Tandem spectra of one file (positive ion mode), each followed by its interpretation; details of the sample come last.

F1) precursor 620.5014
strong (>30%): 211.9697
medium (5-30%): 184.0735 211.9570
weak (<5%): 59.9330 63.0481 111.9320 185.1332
Best ion formula, uncertain: C34H71NO6P+. Much of the strong signal is not assigned to this ion. RT = 192 s

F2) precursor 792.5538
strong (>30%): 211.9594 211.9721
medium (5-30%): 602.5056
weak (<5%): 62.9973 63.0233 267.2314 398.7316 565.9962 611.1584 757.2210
Best ion formula, uncertain: C45H79NO8P+. RT = 195 s.
Peak formulas, by exact mass: 63.0233: C5H3+; 211.9594: C3H3NO8P+; 267.2314: C17H31O2+

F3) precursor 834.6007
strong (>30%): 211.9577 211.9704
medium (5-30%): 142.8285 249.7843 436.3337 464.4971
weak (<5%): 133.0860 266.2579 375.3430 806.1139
Best ion formula, uncertain: C48H85NO8P+. RT = 199 s

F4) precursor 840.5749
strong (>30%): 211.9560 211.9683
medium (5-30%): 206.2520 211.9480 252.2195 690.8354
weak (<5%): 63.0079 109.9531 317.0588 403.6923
Best ion formula, uncertain: C46H83NO10P+. A better scan would help confirm this. RT = 210 s

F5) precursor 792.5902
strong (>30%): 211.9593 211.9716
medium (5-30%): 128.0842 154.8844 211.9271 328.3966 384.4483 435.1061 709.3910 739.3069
Best ion formula, uncertain: C46H83NO7P+. Much of the strong signal is not assigned to this ion. RT = 211 s

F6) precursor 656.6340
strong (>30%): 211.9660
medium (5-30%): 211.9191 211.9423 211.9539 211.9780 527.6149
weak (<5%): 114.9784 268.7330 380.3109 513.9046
Likely inorganic or metal-containing ion. (p = 0.65). RT = 213 s

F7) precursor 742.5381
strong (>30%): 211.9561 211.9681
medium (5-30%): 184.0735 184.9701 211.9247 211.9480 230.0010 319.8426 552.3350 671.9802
Best ion formula, uncertain: C41H77NO8P+. A better scan would help confirm this. Much of the strong signal is not assigned to this ion. RT = 221 s

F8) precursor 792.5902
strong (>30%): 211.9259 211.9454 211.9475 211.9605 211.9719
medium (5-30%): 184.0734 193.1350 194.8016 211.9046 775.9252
Best ion formula, uncertain: C46H83NO7P+. Much of the strong signal is not assigned to this ion. RT = 235 s

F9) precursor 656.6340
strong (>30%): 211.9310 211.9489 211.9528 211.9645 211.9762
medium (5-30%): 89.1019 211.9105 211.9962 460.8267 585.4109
Likely inorganic or metal-containing ion. (p = 0.65). RT = 236 s

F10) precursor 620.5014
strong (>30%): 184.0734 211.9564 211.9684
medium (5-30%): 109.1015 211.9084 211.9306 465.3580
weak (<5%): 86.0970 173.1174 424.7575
Probably CerP 34:0;O2, C34H70NO6P, as [M+H]+. (p = 0.79). RT = 240 s.
Peak formulas, by exact mass: 109.1015: C8H13+; 184.0734: C5H15NO4P+

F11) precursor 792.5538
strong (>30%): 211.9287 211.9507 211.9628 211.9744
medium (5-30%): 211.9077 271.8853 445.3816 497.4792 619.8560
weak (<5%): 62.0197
Best ion formula, uncertain: C45H79NO8P+. Much of the strong signal is not assigned to this ion. RT = 243 s

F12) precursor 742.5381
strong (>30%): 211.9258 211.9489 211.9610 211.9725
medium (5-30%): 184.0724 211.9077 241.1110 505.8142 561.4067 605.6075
Best ion formula, uncertain: C41H77NO8P+. A better scan would help confirm this. RT = 244 s

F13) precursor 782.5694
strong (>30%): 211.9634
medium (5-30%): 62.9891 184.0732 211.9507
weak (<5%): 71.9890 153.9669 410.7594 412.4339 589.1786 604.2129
Best ion formula, uncertain: C44H81NO8P+. Much of the strong signal is not assigned to this ion. RT = 256 s

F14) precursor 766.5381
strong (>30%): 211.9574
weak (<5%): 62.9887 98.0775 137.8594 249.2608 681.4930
Best ion formula, uncertain: C43H77NO8P+. RT = 276 s

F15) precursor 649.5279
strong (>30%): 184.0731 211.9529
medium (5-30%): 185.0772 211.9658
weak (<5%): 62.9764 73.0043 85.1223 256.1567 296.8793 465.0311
Best ion formula, uncertain: C35H74N2O6P+. This spectrum alone may not be enough to confirm it. Much of the strong signal is not assigned to this ion. RT = 279 s

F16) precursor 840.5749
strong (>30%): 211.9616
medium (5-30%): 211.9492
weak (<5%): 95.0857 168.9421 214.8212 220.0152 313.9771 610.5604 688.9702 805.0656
Best ion formula, uncertain: C46H83NO10P+. Much of the strong signal is not assigned to this ion. RT = 282 s

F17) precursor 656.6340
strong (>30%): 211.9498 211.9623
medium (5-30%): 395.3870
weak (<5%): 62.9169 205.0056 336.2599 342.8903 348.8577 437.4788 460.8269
Likely inorganic or metal-containing ion. (p = 0.65). RT = 284 s

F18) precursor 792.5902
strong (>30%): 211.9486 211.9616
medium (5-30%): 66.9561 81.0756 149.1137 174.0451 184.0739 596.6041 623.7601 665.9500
Best ion formula, uncertain: C46H83NO7P+. Much of the strong signal is not assigned to this ion. RT = 307 s

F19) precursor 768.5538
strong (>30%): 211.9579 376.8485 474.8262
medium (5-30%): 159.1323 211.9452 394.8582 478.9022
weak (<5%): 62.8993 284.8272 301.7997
Best ion formula, uncertain: C43H79NO8P+. A better scan would help confirm this. Much of the strong signal is not assigned to this ion. RT = 311 s

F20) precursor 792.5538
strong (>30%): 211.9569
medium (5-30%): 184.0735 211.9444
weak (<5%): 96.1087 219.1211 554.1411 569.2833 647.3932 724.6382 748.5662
Best ion formula, uncertain: C45H79NO8P+. A better scan would help confirm this. Much of the strong signal is not assigned to this ion. RT = 315 s

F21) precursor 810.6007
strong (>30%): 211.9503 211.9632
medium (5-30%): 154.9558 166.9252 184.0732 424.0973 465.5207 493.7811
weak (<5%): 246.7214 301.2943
The ion is C46H85NO8P+. Much of the strong signal is not assigned to this ion. RT = 325 s

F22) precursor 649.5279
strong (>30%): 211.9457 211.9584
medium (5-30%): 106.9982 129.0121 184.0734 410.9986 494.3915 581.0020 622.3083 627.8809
Best ion formula, uncertain: C35H74N2O6P+. This spectrum alone may not be enough to confirm it. Much of the strong signal is not assigned to this ion. RT = 327 s

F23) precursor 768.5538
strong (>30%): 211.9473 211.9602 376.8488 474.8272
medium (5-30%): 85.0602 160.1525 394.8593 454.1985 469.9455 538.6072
Best ion formula, uncertain: C43H79NO8P+. A better scan would help confirm this. Much of the strong signal is not assigned to this ion. RT = 335 s

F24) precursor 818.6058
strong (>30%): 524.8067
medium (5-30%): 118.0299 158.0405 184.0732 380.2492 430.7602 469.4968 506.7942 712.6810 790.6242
Best ion formula, uncertain: C48H85NO7P+. This spectrum alone may not be enough to confirm it. Much of the strong signal is not assigned to this ion. RT = 340 s

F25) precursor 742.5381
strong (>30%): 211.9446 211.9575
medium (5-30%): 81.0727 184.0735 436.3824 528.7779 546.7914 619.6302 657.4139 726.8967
Best ion formula, uncertain: C41H77NO8P+. A better scan would help confirm this. RT = 340 s

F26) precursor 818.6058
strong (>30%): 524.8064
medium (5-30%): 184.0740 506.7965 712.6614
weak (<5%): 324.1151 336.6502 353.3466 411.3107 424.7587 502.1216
Best ion formula, uncertain: C48H85NO7P+. A better scan would help confirm this. Much of the strong signal is not assigned to this ion. RT = 367 s

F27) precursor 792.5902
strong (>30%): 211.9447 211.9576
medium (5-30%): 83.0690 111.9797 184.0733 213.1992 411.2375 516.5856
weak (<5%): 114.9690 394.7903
Best ion formula, uncertain: C46H83NO7P+. Much of the strong signal is not assigned to this ion. RT = 379 s

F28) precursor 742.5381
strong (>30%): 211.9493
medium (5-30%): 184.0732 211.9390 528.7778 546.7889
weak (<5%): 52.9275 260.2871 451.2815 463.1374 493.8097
Best ion formula, uncertain: C41H77NO8P+. Much of the strong signal is not assigned to this ion. RT = 388 s

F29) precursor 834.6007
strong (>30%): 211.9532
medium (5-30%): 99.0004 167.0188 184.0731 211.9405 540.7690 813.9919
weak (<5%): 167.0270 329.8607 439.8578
Best ion formula, uncertain: C48H85NO8P+. Much of the strong signal is not assigned to this ion. RT = 414 s

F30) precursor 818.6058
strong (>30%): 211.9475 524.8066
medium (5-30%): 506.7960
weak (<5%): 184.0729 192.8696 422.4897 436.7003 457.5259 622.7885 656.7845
Best ion formula, uncertain: C48H85NO7P+. This spectrum alone may not be enough to confirm it. Much of the strong signal is not assigned to this ion. RT = 418 s

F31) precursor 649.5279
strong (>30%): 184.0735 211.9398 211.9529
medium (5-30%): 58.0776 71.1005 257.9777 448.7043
Best ion formula, uncertain: C35H74N2O6P+. Much of the strong signal is not assigned to this ion. RT = 422 s

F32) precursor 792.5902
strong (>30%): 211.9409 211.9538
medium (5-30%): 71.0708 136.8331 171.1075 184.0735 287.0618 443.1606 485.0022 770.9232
Best ion formula, uncertain: C46H83NO7P+. Much of the strong signal is not assigned to this ion. RT = 427 s

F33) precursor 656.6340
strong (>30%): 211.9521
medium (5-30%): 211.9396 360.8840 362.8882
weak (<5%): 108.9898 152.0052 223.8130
Likely inorganic or metal-containing ion. (p = 0.65). RT = 428 s

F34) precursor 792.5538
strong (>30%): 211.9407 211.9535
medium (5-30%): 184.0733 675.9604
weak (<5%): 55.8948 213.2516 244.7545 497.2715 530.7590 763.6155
Best ion formula, uncertain: C45H79NO8P+. A better scan would help confirm this. Much of the strong signal is not assigned to this ion. RT = 435 s

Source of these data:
Source: Saccharomyces cerevisiae
MS platform: Q Exactive
Material: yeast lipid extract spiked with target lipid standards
Method: LC-MS PRM, Q Exactive HF, C18 reverse phase
Project: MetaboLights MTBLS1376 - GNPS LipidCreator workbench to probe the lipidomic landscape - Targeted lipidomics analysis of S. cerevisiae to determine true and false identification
